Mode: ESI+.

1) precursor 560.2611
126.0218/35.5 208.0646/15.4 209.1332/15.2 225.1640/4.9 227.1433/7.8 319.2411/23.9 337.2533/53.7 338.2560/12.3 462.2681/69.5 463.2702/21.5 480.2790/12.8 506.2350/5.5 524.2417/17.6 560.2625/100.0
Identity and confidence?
Ranked ion formulas (unconfirmed): C29H42N3O4S2+, score 0.11. Mass differences fit 2 H2O to 524.2417. It comes off at 248 s.

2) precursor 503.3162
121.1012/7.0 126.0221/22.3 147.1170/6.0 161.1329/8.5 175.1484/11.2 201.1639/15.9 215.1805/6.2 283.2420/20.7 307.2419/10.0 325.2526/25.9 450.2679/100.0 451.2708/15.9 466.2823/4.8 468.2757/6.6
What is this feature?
Fragment formulas: 450.2679 C25H40NO4S+, 325.2526 C23H33O+, 201.1639 C15H21+, 126.0221 C2H8NO3S+. Tentatively CC(CC(=O)NCCS(=O)(=O)O)C1CCC2C3C(O)CC4CC(O)CCC4(C)C3CCC12C (C25H43NO6S, [M+NH4]+). Likely class: Steroids and steroid derivatives. It comes off at 249 s.
Candidates for C25H43NO6S [M+NH4]+, with the chance of each: CC(CC(=O)NCCS(=O)(=O)O)C1CCC2C3C(O)CC4CC(O)CCC4(C)C3CCC12C (60%); CC(CC(=O)NCCS(=O)(=O)O)C1CCC2C1C(C)CC1C2C(O)CC2CC(O)CCC21C (8%); something else (32%)

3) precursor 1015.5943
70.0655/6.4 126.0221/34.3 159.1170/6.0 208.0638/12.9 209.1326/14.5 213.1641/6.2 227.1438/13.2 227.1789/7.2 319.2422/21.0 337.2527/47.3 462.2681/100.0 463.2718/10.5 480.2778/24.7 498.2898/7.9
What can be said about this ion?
Fragments with one fitting formula: 159.1170 C12H15+, 70.0655 C4H8N+. It comes off at 249 s.

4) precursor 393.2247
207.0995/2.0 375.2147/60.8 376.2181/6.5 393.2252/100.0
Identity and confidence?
Tentatively 6-keto-PGF1a, CCCCCC(O)C=CC1C(O)CC(O)C1CC(=O)CCCCC(=O)O (C20H34O6, [M+Na]+). It comes off at 252 s.
Candidates for C20H34O6 [M+Na]+, with the chance of each: 6-keto-PGF1a, CCCCCC(O)C=CC1C(O)CC(O)C1CC(=O)CCCCC(=O)O (65%); TXB2, CCCCCC(O)C=CC1OC(O)CC(O)C1CC=CCCCC(=O)O (12%); 19R-Hydroxy-PGE1, CC(O)CCCC(O)C=CC1C(O)CC(=O)C1CCCCCCC(=O)O (6%); something else (17%)

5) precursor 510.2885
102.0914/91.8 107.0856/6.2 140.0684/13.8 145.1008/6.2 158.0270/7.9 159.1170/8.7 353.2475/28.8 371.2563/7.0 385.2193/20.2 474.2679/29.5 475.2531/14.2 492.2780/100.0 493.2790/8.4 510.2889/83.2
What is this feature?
Tentative composition C27H44NO6S+. A better scan would help confirm this. It comes off at 253 s.

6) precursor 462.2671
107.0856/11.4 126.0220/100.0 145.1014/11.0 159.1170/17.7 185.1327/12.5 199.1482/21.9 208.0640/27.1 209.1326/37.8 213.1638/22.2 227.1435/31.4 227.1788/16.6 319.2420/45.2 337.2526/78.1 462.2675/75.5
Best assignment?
Fragments: 337.2526 C24H33O+, 319.2420 C24H31+, 209.1326 C16H17+, 126.0220 C2H8NO3S+. Tentative composition C26H40NO4S+. It comes off at 253 s.

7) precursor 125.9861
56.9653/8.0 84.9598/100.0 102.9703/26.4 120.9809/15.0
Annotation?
Likely calcium adduct ion: CaC3H4NO2+. It comes off at 254 s.

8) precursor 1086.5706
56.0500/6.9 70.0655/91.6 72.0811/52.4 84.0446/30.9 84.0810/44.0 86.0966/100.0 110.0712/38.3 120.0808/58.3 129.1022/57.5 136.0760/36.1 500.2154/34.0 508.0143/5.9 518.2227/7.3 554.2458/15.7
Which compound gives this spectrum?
Fragments with one fitting formula: 120.0808 C8H10N+, 86.0966 C5H12N+, 84.0810 C5H10N+, 72.0811 C4H10N+, 70.0655 C4H8N+. Often a marker: 120.0808 (phenylalanine immonium), 86.0966 (leucine or isoleucine immonium), 84.0810 (lysine or pipecolate immonium); isomers are possible. It comes off at 255 s.

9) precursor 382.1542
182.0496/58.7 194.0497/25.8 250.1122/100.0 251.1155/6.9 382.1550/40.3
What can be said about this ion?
Likely CSc1nc(NCC=C(C)C)c2ncn(C3OC(CO)C(O)C3O)c2n1 (C16H23N5O4S, [M+H]+). Likely class: Purine nucleosides. It comes off at 256 s.
Candidates for C16H23N5O4S [M+H]+, with the chance of each: CSc1nc(NCC=C(C)C)c2ncn(C3OC(CO)C(O)C3O)c2n1 (77%); something else (23%)

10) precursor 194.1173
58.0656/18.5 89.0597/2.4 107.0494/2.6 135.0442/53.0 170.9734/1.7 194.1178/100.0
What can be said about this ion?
Main product ions: 135.0442 C8H7O2+, 107.0494 C7H7O+, 58.0656 C3H8N+. Tentatively (4-carboxyphenyl)methyl-trimethylazanium, C[N+](C)(C)Cc1ccc(C(=O)O)cc1 (C11H16NO2, [M]+). It comes off at 257 s.
Candidates for C11H16NO2 [M]+, with the chance of each: (4-carboxyphenyl)methyl-trimethylazanium, C[N+](C)(C)Cc1ccc(C(=O)O)cc1 (58%); (3-carboxyphenyl)methyl-trimethylazanium, C[N+](C)(C)Cc1cccc(C(=O)O)c1 (6%); something else (36%)

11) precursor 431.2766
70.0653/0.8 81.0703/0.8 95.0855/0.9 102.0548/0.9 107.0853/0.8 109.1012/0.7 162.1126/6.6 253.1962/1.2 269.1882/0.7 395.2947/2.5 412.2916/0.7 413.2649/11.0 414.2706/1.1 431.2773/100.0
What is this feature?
Fragments: 413.2649 C24H38NaO4+, 95.0855 C7H11+. Tentative composition C24H40NaO5+. It comes off at 258 s.

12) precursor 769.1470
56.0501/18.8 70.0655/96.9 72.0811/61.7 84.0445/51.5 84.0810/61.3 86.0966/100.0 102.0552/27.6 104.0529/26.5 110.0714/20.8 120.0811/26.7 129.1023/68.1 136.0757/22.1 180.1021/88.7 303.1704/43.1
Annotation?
Fragments with one fitting formula: 129.1023 C6H13N2O+, 86.0966 C5H12N+, 84.0810 C5H10N+, 72.0811 C4H10N+, 70.0655 C4H8N+. Often a marker: 86.0966 (leucine or isoleucine immonium), 84.0810 (lysine or pipecolate immonium), 70.0655 (proline immonium); isomers are possible. It comes off at 259 s.

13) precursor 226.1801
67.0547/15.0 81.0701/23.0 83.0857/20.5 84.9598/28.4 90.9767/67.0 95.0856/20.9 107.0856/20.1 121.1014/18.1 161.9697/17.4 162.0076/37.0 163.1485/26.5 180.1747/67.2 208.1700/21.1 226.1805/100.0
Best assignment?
Assigned ions: 208.1700 C13H22NO+, 180.1747 C12H22N+, 163.1485 C12H19+, 95.0856 C7H11+, 83.0857 C6H11+, 81.0701 C6H9+. Tentative composition C13H24NO2+. It comes off at 260 s.

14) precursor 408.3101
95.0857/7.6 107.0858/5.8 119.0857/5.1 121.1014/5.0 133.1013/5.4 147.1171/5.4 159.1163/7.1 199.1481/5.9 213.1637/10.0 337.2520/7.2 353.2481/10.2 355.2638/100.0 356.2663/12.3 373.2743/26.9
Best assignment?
Main product ions: 373.2743 C24H37O3+, 355.2638 C24H35O2+, 213.1637 C16H21+. [M+NH4]+ of C24H38O4; a weak lead is 7alpha-hydroxy-3-oxo-5beta-cholan-24-oate, CC(CCC(=O)O)C1CCC2C3C(O)CC4CC(=O)CCC4(C)C3CCC12C or something close to it. Likely class: Steroids and steroid derivatives. It comes off at 261 s.
Candidates for C24H38O4 [M+NH4]+, with the chance of each: Apocholic acid, CC(CCC(=O)O)C1CCC2=C3CCC4CC(O)CCC4(C)C3CC(O)C21C (30%); 7alpha-hydroxy-3-oxo-5beta-cholan-24-oate, CC(CCC(=O)O)C1CCC2C3C(O)CC4CC(=O)CCC4(C)C3CCC12C (12%); something else (58%)

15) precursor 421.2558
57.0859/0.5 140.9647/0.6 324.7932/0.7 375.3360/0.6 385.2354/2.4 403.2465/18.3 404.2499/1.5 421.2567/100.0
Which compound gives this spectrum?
Tentative composition C22H38NaO6+. It comes off at 261 s.

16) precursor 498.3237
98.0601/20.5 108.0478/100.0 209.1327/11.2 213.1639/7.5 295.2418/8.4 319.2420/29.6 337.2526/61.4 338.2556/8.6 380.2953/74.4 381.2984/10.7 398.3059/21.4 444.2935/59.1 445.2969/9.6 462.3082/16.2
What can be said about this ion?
Main product ions: 444.2935 C27H42NO2S+, 398.3059 C26H40NO2+, 380.2953 C26H38NO+, 337.2526 C24H33O+, 319.2420 C24H31+, 108.0478 C3H10NOS+. Tentatively CC(CCC(=O)NCCS(C)=O)C1CCC2C3C(O)CC4CC(O)CCC4(C)C3CC(O)C12C (C27H47NO5S, [M+H]+). Likely class: Steroids and steroid derivatives. It comes off at 262 s.
Candidates for C27H47NO5S [M+H]+, with the chance of each: CC(CCC(=O)NCCS(C)=O)C1CCC2C3C(O)CC4CC(O)CCC4(C)C3CC(O)C12C (57%); something else (43%)

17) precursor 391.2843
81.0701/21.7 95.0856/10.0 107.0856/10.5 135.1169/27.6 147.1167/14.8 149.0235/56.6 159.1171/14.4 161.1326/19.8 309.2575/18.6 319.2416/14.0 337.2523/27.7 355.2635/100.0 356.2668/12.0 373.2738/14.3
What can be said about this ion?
Main product ions: 355.2635 C24H35O2+, 337.2523 C24H33O+, 161.1326 C12H17+, 149.0235 C8H5O3+, 135.1169 C10H15+, 81.0701 C6H9+. Likely 12-Ketolithocholic acid, CC(CCC(=O)O)C1CCC2C3CCC4CC(O)CCC4(C)C3CC(=O)C12C or a close isomer (C24H38O4, [M+H]+). It comes off at 262 s.
Candidates for C24H38O4 [M+H]+, with the chance of each: 12-Ketolithocholic acid, CC(CCC(=O)O)C1CCC2C3CCC4CC(O)CCC4(C)C3CC(=O)C12C (28%); 3beta-Hydroxy-11-oxo-5beta-cholan-24-oic Acid, CC(CCC(=O)O)C1CCC2C3CCC4CC(O)CCC4(C)C3C(=O)CC12C (12%); 3alpha,7beta-Dihydroxy-5beta-chol-22-en-24-oic Acid, CC(C=CC(=O)O)C1CCC2C3C(O)CC4CC(O)CCC4(C)C3CCC12C (6%); 7beta-Hydroxy-12-oxo-5beta-cholan-24-oic Acid, CC(CCC(=O)O)C1CCC2C3C(O)CC4CCCCC4(C)C3CC(=O)C12C (5%); something else (49%)

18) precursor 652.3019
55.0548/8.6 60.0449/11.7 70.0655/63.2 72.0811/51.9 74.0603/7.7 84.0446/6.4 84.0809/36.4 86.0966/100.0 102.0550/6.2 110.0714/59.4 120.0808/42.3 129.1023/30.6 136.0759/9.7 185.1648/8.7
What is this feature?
Ranked ion formulas (unconfirmed): C38H42N3O7+, score 0.08. Fragments with one fitting formula: 120.0808 C8H10N+, 110.0714 C5H8N3+, 86.0966 C5H12N+, 72.0811 C4H10N+, 70.0655 C4H8N+. Often a marker: 120.0808 (phenylalanine immonium), 110.0714 (histidine immonium), 86.0966 (leucine or isoleucine immonium); isomers are possible. It comes off at 263 s.

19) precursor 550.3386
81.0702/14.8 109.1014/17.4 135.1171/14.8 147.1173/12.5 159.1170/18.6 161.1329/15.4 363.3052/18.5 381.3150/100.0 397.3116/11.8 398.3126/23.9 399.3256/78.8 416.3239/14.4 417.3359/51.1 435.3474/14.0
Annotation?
Peaks explained: 161.1329 C12H17+, 159.1170 C12H15+, 135.1171 C10H15+, 109.1014 C8H13+. Ion formula C27H52NO8S+; adduct and structure open. It comes off at 263 s.

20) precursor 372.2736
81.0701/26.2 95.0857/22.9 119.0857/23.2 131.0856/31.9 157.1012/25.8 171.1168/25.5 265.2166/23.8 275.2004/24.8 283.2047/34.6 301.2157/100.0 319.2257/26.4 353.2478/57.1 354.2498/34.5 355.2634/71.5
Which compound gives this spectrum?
Fragments: 301.2157 C20H29O2+, 283.2047 C20H27O+. Likely dinoprost, CCCCCC(O)C=CC1C(O)CC(O)C1CC=CCCCC(=O)O or a close isomer (C20H34O5, [M+NH4]+). It comes off at 267 s.
Candidates for C20H34O5 [M+NH4]+, with the chance of each: dinoprost, CCCCCC(O)C=CC1C(O)CC(O)C1CC=CCCCC(=O)O (41%); CCCCCC(O)C=CC1CC(O)CC1(O)CC=CCCCC(=O)O (11%); 5-F2c-IsoP, CCCCCC=CCC1C(O)CC(O)C1C=CC(O)CCCC(=O)O (10%); CCCCC=CCC1C(O)CC(O)C1C=CC(O)CCCCC(=O)O (5%); something else (33%)

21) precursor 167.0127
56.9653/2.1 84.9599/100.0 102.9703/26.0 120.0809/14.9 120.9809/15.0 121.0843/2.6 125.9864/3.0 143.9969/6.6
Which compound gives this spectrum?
Likely calcium adduct ion: CaC5H7N2O2+. It comes off at 269 s.

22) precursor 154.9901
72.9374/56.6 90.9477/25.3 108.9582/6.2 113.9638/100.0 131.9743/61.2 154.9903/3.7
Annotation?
Reads as inorganic or metal-containing ion. It comes off at 269 s.

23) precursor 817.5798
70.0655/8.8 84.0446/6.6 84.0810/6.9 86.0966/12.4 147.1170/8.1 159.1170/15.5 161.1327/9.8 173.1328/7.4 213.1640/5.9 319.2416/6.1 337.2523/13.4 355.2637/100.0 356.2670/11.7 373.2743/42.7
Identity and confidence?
Fragments with one fitting formula: 161.1327 C12H17+, 159.1170 C12H15+, 147.1170 C11H15+, 86.0966 C5H12N+, 70.0655 C4H8N+. It comes off at 271 s.

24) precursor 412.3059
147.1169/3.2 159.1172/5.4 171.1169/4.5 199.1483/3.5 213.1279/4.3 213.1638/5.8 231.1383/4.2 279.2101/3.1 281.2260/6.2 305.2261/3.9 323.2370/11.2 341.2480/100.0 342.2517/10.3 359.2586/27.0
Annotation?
Assigned ions: 359.2586 C23H35O3+, 341.2480 C23H33O2+, 323.2370 C23H31O+. Tentatively Norcholic acid, CC(CC(=O)O)C1CCC2C3C(O)CC4CC(O)CCC4(C)C3CC(O)C12C (C23H38O5, [M+NH4]+). It comes off at 275 s.
Candidates for C23H38O5 [M+NH4]+, with the chance of each: Norcholic acid, CC(CC(=O)O)C1CCC2C3C(O)CC4CC(O)CCC4(C)C3CC(O)C12C (53%); CC(CCC(=O)O)C1CCC2C1C(O)CC1C2C(O)CC2CC(O)CCC21C (8%); CC(CCC(=O)O)C1CCC2C3C(O)CC4CC(O)CCC4C3CC(O)C12C (5%); Noravicholic acid, CC(CC(=O)O)C1C(O)CC2C3C(O)CC4CC(O)CCC4(C)C3CCC21C (4%); CC(CCC(=O)O)C1C(O)CC2C1CCC1C2C(O)CC2CC(O)CCC21C (4%); something else (26%)

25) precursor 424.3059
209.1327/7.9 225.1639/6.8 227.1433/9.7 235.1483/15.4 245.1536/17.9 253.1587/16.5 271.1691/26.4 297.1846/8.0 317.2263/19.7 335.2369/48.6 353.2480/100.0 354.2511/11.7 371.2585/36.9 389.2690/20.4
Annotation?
Fragments: 353.2480 C24H33O2+, 335.2369 C24H31O+. Tentatively 7-Ketodeoxycholic acid, CC(CCC(=O)O)C1CCC2C3C(=O)CC4CC(O)CCC4(C)C3CC(O)C12C (C24H38O5, [M+NH4]+). It comes off at 276 s.
Candidates for C24H38O5 [M+NH4]+, with the chance of each: 7-Ketodeoxycholic acid, CC(CCC(=O)O)C1CCC2C3C(=O)CC4CC(O)CCC4(C)C3CC(O)C12C (67%); something else (33%)

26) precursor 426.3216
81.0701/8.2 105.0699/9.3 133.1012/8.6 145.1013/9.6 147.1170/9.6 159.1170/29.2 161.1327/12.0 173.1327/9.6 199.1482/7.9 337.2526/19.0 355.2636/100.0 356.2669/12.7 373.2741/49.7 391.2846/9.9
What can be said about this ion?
Likely Muricholic acid, CC(CCC(=O)O)C1CCC2C3C(O)C(O)C4CC(O)CCC4(C)C3CCC12C (C24H40O5, [M+NH4]+). It comes off at 281 s.
Candidates for C24H40O5 [M+NH4]+, with the chance of each: Muricholic acid, CC(CCC(=O)O)C1CCC2C3C(O)C(O)C4CC(O)CCC4(C)C3CCC12C (73%); CC(CCC(=O)O)C1CCC2C3C(O)CC4CC(O)CCC4(C)C3C(O)CC12C (5%); something else (22%)

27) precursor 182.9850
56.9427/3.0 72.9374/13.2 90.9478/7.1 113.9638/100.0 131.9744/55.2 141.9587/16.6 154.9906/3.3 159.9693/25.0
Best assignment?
Reads as inorganic or metal-containing ion. It comes off at 286 s.

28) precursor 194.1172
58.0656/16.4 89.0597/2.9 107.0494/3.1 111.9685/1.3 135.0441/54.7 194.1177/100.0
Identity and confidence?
Tentatively (4-carboxyphenyl)methyl-trimethylazanium, C[N+](C)(C)Cc1ccc(C(=O)O)cc1 (C11H16NO2, [M]+). It comes off at 289 s.
Candidates for C11H16NO2 [M]+, with the chance of each: (4-carboxyphenyl)methyl-trimethylazanium, C[N+](C)(C)Cc1ccc(C(=O)O)cc1 (58%); (3-carboxyphenyl)methyl-trimethylazanium, C[N+](C)(C)Cc1cccc(C(=O)O)c1 (6%); something else (36%)

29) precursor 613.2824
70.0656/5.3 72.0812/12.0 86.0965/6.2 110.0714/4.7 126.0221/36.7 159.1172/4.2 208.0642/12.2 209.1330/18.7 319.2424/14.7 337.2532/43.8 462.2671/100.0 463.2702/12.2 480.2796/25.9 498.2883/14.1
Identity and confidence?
Fragment formulas: 208.0642 C7H14NO4S+, 126.0221 C2H8NO3S+, 72.0812 C4H10N+. [M+NH4]+ of C26H45NO10S2; a weak lead is 3-Sulfocholyltaurine, CC(CCC(=O)NCCS(=O)(=O)O)C1CCC2C3C(O)CC4CC(OS(=O)(=O)O)CCC4(C)C3CC(O)C12C or something close to it. Likely class: Steroids and steroid derivatives. It comes off at 289 s.
Candidates for C26H45NO10S2 [M+NH4]+, with the chance of each: 3-Sulfocholyltaurine, CC(CCC(=O)NCCS(=O)(=O)O)C1CCC2C3C(O)CC4CC(OS(=O)(=O)O)CCC4(C)C3CC(O)C12C (28%); CC(CCC(=O)NCCS(=O)(=O)O)C1CCC2C3C(OS(=O)(=O)O)CC4CC(O)CCC4(C)C3CC(O)C12C (14%); CC(CCC(=O)NCCS(=O)(=O)O)C1CCC2C3C(O)CC4CC(O)CCC4(C)C3CC(OS(=O)(=O)O)C12C (in silico) (3%); something else (55%)
